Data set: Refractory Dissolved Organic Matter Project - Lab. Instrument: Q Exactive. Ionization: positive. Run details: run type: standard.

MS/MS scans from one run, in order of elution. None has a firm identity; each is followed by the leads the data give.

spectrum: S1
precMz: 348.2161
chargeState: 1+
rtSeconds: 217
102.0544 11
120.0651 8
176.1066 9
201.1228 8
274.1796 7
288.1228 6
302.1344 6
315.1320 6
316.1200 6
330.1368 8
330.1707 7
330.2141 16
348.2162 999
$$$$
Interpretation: Ion formula probably C20H30NO4+.

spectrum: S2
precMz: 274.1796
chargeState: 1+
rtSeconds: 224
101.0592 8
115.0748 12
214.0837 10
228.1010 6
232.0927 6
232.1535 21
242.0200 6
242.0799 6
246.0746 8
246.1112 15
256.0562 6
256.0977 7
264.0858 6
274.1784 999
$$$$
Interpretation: Fragments with one fitting formula: 115.0748 C6H11O2+, 101.0592 C5H9O2+.

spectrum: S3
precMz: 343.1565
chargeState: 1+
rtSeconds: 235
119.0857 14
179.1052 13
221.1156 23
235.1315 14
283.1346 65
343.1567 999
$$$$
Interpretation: Ion formula probably C17H27O5S+. Estimated probability 0.51.
Fragment ions: m/z 343.1567 C17H27O5S+ precursor; m/z 283.1346 C15H23O3S+; m/z 235.1315 C14H19O3+; m/z 221.1156 C13H17O3+; m/z 179.1052 C11H15O2+; m/z 119.0857 C9H11+
